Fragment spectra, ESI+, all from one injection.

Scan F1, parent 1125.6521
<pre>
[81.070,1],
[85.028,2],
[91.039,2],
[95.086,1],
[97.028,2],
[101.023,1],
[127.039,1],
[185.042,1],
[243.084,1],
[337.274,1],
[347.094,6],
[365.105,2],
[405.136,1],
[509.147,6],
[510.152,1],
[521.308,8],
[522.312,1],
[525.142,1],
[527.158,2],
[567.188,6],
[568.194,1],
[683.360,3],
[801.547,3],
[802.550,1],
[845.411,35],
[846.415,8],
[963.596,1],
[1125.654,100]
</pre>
By mass alone: 97.028 C5H5O2+, 91.039 C3H7O3+, 85.028 C4H5O2+. tR 9.3 min.

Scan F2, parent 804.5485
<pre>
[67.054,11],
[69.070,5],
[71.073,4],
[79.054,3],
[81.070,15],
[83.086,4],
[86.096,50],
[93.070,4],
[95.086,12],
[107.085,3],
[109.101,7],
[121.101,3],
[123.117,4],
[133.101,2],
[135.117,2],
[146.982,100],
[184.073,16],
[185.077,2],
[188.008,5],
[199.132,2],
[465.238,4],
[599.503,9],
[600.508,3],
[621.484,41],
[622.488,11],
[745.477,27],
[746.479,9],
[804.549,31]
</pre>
A weak lead: PC 36:4, C44H80NO8P, [M+Na]+. tR 9.3 min.
Peak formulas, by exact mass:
  804.549 C44H80NNaO8P+ (precursor)
  745.477 C41H71NaO8P+ (loss of C3H9N)
  465.238 C23H39NaO6P+
  188.008 C4H8NNaO4P+
  146.982 C2H5NaO4P+
  109.101 C8H13+
  95.086 C7H11+
  93.070 C7H9+
  86.096 C5H12N+
  81.070 C6H9+
  69.070 C5H9+
  67.054 C5H7+

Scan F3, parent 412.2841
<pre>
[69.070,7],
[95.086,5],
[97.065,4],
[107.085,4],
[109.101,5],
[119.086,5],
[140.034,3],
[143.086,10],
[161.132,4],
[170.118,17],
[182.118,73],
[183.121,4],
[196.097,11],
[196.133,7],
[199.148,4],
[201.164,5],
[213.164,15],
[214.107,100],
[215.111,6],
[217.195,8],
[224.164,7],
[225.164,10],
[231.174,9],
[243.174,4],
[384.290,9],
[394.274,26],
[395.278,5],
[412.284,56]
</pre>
The ion is C26H38NO3+. Class: Prenol lipids. tR 9.3 min.
Peak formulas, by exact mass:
  412.284 C26H38NO3+ (precursor)
  394.274 C26H36NO2+ (loss of H2O)
  384.290 C25H38NO2+ (loss of CO)
  243.174 C17H23O+
  231.174 C16H23O+
  225.164 C17H21+
  224.164 C13H22NO2+
  217.195 C16H25+
  213.164 C16H21+
  201.164 C15H21+
  196.133 C11H18NO2+
  196.097 C10H14NO3+
  182.118 C10H16NO2+
  170.118 C9H16NO2+
  143.086 C11H11+
  119.086 C9H11+
  109.101 C8H13+
  97.065 C6H9O+
  95.086 C7H11+
  69.070 C5H9+

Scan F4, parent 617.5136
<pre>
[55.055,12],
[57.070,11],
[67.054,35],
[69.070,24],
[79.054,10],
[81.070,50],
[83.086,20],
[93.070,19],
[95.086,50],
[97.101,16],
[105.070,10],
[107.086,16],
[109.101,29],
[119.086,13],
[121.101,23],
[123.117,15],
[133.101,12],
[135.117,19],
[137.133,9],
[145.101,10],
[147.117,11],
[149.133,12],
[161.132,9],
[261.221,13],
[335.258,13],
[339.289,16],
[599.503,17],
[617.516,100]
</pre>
Best ion formula, uncertain: C39H69O5+. tR 9.3 min.
Peak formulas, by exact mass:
  617.516 C39H69O5+ (precursor)
  599.503 C39H67O4+ (loss of H2O)
  339.289 C21H39O3+
  335.258 C21H35O3+
  261.221 C18H29O+
  161.132 C12H17+
  149.133 C11H17+
  147.117 C11H15+
  145.101 C11H13+
  137.133 C10H17+
  135.117 C10H15+
  133.101 C10H13+
  123.117 C9H15+
  119.086 C9H11+
  109.101 C8H13+
  107.086 C8H11+
  105.070 C8H9+
  97.101 C7H13+
  95.086 C7H11+
  93.070 C7H9+
  83.086 C6H11+
  81.070 C6H9+
  79.054 C6H7+
  69.070 C5H9+
  67.054 C5H7+
  57.070 C4H9+
  55.055 C4H7+

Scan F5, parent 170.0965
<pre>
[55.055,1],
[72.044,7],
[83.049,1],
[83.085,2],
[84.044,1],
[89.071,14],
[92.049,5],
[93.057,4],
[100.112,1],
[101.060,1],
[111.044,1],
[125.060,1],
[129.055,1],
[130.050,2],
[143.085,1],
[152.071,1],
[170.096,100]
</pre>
The ion is C12H12N+. tR 9.3 min.

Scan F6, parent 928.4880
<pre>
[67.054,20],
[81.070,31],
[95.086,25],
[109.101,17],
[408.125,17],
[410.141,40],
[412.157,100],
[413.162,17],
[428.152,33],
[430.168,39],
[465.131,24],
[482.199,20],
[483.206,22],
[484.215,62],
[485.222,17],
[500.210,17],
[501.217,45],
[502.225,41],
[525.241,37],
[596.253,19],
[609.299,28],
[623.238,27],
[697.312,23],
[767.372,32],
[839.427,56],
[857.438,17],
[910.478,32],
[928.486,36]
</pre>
Neutral losses: H2O to 910.478. By mass alone: 109.101 C8H13+, 95.086 C7H11+, 81.070 C6H9+, 67.054 C5H7+. tR 9.4 min.

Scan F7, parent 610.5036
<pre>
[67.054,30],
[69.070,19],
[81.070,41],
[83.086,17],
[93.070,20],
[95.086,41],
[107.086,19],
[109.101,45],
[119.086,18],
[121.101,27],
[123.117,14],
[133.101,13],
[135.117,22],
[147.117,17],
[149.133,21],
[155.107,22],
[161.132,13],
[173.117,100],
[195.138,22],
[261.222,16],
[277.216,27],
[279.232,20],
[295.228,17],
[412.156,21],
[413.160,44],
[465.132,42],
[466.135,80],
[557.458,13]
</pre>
C36H68NO6+; most likely C36H64O6 as [M+NH4]+. No structure assigned. This scan alone may not settle the call. tR 9.4 min.
Peak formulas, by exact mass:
  557.458 C36H61O4+ (loss of 2 H2O + NH3)
  295.228 C18H31O3+
  279.232 C18H31O2+
  277.216 C18H29O2+
  261.222 C18H29O+
  195.138 C12H19O2+
  173.117 C9H17O3+
  161.132 C12H17+
  155.107 C9H15O2+
  149.133 C11H17+
  147.117 C11H15+
  135.117 C10H15+
  133.101 C10H13+
  123.117 C9H15+
  119.086 C9H11+
  109.101 C8H13+
  107.086 C8H11+
  95.086 C7H11+
  93.070 C7H9+
  83.086 C6H11+
  81.070 C6H9+
  69.070 C5H9+
  67.054 C5H7+

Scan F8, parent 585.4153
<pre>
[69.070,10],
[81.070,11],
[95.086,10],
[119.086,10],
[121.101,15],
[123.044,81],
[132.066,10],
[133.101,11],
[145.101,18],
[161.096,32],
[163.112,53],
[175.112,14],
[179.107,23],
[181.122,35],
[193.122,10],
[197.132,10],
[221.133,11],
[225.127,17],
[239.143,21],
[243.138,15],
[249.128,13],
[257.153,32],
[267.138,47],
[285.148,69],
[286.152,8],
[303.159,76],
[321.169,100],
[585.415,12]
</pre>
C36H57O6+; most likely C36H56O6 as [M+H]+. No structure assigned. tR 9.4 min.
Peak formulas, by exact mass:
  585.415 C36H57O6+ (precursor)
  321.169 C18H25O5+
  303.159 C18H23O4+
  285.148 C18H21O3+
  267.138 C18H19O2+
  257.153 C17H21O2+
  249.128 C18H17O+
  243.138 C16H19O2+
  239.143 C17H19O+
  225.127 C16H17O+
  221.133 C17H17+
  197.132 C15H17+
  193.122 C12H17O2+
  181.122 C11H17O2+
  179.107 C11H15O2+
  175.112 C12H15O+
  163.112 C11H15O+
  161.096 C11H13O+
  145.101 C11H13+
  133.101 C10H13+
  123.044 C7H7O2+
  119.086 C9H11+
  95.086 C7H11+
  81.070 C6H9+
  69.070 C5H9+

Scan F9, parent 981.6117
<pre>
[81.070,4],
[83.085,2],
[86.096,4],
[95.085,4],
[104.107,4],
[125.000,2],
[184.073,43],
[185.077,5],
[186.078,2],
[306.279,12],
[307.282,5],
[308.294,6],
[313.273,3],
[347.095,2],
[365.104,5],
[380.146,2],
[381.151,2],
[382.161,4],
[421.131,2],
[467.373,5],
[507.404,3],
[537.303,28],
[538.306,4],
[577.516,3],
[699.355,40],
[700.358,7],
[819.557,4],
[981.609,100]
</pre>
By mass alone: 104.107 C5H14NO+, 95.085 C7H11+, 86.096 C5H12N+, 81.070 C6H9+. tR 9.4 min.

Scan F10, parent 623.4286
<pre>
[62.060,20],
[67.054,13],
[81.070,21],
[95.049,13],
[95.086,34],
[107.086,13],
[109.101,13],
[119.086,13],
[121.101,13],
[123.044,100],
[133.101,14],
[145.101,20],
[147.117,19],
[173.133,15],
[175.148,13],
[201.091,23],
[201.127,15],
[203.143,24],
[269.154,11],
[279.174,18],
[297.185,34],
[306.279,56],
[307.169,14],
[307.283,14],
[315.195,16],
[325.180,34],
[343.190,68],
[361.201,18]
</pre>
By mass alone: 173.133 C13H17+, 147.117 C11H15+, 145.101 C11H13+, 133.101 C10H13+, 123.044 C7H7O2+, 119.086 C9H11+, 109.101 C8H13+, 107.086 C8H11+, 95.086 C7H11+, 95.049 C6H7O+, 81.070 C6H9+, 67.054 C5H7+, 62.060 C2H8NO+. tR 9.4 min.

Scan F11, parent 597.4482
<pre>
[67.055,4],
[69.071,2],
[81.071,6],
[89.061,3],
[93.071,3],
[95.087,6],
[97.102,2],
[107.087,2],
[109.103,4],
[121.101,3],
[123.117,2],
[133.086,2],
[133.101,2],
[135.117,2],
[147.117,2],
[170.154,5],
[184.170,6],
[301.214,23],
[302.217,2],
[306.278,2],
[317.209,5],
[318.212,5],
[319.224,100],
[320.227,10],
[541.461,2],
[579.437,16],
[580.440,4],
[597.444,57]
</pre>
Neutral losses: H2O to 579.437. By mass alone: 170.154 C10H20NO+. tR 9.4 min.

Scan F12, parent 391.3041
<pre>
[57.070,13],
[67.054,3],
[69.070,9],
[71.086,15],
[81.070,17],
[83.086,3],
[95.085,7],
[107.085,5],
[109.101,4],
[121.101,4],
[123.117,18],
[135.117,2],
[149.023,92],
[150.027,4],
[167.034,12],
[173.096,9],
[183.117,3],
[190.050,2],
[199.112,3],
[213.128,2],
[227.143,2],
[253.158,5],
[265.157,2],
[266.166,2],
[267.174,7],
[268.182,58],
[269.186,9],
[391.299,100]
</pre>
By mass alone: 123.117 C9H15+, 107.085 C8H11+, 95.085 C7H11+, 81.070 C6H9+, 71.086 C5H11+, 69.070 C5H9+, 57.070 C4H9+. tR 9.4 min.

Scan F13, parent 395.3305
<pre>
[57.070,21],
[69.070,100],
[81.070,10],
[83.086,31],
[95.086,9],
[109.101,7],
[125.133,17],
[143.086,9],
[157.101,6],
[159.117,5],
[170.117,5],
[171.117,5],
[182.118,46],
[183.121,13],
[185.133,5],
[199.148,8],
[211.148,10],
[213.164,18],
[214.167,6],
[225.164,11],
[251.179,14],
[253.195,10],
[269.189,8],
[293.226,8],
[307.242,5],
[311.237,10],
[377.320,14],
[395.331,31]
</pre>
C28H43O+; most likely C28H42O as [M+H]+. No structure assigned. Class: Steroids and steroid derivatives. tR 9.5 min.
Candidates, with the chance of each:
  CC(C)C(C)C=CC(C)C1CC=C2C3=C(CCC21C)C1(C)CCC(O)CC1=CC3 as [M+H]+: 34%
  Cerevisterol, CC(C)C(C)C=CC(C)C1CCC2C3=CC(O)C4(O)CC(O)CCC4(C)C3CCC21C as [M+H-2H2O]+: 14%
  something else: 52%
Peak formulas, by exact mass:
  395.331 C28H43O+ (precursor)
  377.320 C28H41+ (loss of H2O)
  311.237 C22H31O+ (loss of C6H12)
  307.242 C23H31+ (loss of C5H12O)
  293.226 C22H29+
  269.189 C19H25O+
  253.195 C19H25+
  251.179 C19H23+
  225.164 C17H21+
  213.164 C16H21+
  211.148 C16H19+
  199.148 C15H19+
  185.133 C14H17+
  171.117 C13H15+
  159.117 C12H15+
  157.101 C12H13+
  143.086 C11H11+
  125.133 C9H17+
  109.101 C8H13+
  95.086 C7H11+
  83.086 C6H11+
  81.070 C6H9+
  69.070 C5H9+
  57.070 C4H9+

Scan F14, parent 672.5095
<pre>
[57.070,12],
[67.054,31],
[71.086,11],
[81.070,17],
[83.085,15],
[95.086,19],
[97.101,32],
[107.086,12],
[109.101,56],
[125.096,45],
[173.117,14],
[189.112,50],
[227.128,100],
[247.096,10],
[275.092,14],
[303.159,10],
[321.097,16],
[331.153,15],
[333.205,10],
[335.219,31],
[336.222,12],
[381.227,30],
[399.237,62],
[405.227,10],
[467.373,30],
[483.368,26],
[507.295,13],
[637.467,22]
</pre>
By mass alone: 173.117 C9H17O3+, 125.096 C8H13O+, 109.101 C8H13+, 107.086 C8H11+, 97.101 C7H13+, 95.086 C7H11+, 83.085 C6H11+, 81.070 C6H9+, 71.086 C5H11+, 67.054 C5H7+, 57.070 C4H9+. tR 9.5 min.

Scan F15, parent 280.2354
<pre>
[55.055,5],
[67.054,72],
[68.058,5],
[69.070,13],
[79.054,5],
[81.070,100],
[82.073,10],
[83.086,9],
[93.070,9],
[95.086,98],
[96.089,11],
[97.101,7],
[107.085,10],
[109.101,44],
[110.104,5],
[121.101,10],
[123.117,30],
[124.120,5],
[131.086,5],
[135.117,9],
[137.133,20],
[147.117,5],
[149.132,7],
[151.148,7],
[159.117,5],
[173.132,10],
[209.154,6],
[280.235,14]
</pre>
Best ion formula, uncertain: C18H31O2+. The selected precursor is its M+1 isotope peak. tR 9.5 min.

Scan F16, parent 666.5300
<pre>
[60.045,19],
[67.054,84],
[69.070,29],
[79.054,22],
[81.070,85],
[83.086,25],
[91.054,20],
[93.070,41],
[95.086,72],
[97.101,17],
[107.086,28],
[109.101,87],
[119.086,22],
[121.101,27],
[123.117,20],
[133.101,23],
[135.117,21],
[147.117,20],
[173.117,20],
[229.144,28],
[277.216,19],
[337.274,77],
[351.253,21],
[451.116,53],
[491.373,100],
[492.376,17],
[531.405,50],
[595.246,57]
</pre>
Best ion formula, uncertain: C39H72NO7+. Another ion of the same compound would help confirm this. tR 9.5 min.
Peak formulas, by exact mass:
  491.373 C30H51O5+
  351.253 C21H35O4+
  337.274 C21H37O3+
  277.216 C18H29O2+
  229.144 C12H21O4+
  173.117 C9H17O3+
  147.117 C11H15+
  135.117 C10H15+
  133.101 C10H13+
  123.117 C9H15+
  119.086 C9H11+
  109.101 C8H13+
  107.086 C8H11+
  97.101 C7H13+
  95.086 C7H11+
  93.070 C7H9+
  91.054 C7H7+
  83.086 C6H11+
  81.070 C6H9+
  79.054 C6H7+
  69.070 C5H9+
  67.054 C5H7+

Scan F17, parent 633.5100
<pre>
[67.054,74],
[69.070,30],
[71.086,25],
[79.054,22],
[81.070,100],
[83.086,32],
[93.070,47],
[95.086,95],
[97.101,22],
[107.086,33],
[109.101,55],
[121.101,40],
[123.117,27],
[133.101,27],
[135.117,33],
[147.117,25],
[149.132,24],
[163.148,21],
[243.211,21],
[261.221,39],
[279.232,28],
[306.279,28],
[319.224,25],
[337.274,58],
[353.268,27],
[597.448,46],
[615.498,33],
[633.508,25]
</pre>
Best ion formula, uncertain: C39H69O6+. tR 9.5 min.
Peak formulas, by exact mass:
  633.508 C39H69O6+ (precursor)
  615.498 C39H67O5+ (loss of H2O)
  353.268 C21H37O4+
  337.274 C21H37O3+
  279.232 C18H31O2+
  261.221 C18H29O+
  243.211 C18H27+
  163.148 C12H19+
  149.132 C11H17+
  147.117 C11H15+
  135.117 C10H15+
  133.101 C10H13+
  123.117 C9H15+
  109.101 C8H13+
  107.086 C8H11+
  97.101 C7H13+
  95.086 C7H11+
  93.070 C7H9+
  83.086 C6H11+
  81.070 C6H9+
  79.054 C6H7+
  71.086 C5H11+
  69.070 C5H9+
  67.054 C5H7+

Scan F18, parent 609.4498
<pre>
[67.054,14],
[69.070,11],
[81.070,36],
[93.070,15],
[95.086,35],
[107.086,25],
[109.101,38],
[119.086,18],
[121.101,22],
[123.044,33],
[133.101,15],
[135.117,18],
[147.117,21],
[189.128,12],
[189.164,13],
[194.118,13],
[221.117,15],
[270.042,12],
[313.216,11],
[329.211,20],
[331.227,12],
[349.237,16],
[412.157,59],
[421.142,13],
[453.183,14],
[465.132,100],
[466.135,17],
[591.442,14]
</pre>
Best ion formula, uncertain: C39H61O5+. This scan alone may not settle the call. tR 9.5 min.
Peak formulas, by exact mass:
  591.442 C39H59O4+ (loss of H2O)
  349.237 C21H33O4+
  331.227 C21H31O3+
  329.211 C21H29O3+
  313.216 C21H29O2+
  221.117 C13H17O3+
  189.164 C14H21+
  189.128 C13H17O+
  147.117 C11H15+
  135.117 C10H15+
  133.101 C10H13+
  123.044 C7H7O2+
  119.086 C9H11+
  109.101 C8H13+
  107.086 C8H11+
  95.086 C7H11+
  93.070 C7H9+
  81.070 C6H9+
  69.070 C5H9+
  67.054 C5H7+

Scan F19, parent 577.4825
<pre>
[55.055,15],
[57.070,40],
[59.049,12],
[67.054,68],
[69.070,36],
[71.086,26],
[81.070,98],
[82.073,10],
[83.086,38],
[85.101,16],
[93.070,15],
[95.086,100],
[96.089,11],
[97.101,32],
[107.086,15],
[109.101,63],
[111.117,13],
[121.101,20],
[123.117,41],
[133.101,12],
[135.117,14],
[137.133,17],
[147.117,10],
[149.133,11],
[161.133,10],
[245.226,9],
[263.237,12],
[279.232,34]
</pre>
Best ion formula, uncertain: C36H65O5+. Class: Glycerolipids. This scan alone may not settle the call. tR 9.5 min.
Peak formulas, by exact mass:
  279.232 C18H31O2+
  263.237 C18H31O+
  245.226 C18H29+
  161.133 C12H17+
  149.133 C11H17+
  147.117 C11H15+
  137.133 C10H17+
  135.117 C10H15+
  133.101 C10H13+
  123.117 C9H15+
  111.117 C8H15+
  109.101 C8H13+
  107.086 C8H11+
  97.101 C7H13+
  95.086 C7H11+
  93.070 C7H9+
  85.101 C6H13+
  83.086 C6H11+
  81.070 C6H9+
  71.086 C5H11+
  69.070 C5H9+
  67.054 C5H7+
  59.049 C3H7O+
  57.070 C4H9+
  55.055 C4H7+

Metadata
Sample origin: Alternaria
Mass spectrometer: Q Exactive
Study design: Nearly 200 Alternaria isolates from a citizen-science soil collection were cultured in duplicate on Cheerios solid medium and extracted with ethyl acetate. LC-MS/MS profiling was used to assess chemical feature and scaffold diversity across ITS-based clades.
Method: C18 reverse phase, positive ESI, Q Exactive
Time: 3 weeks
Material: fungal culture extract
Extract: ethyl acetate
Project: Chemical and Genetic Fungal Diversity
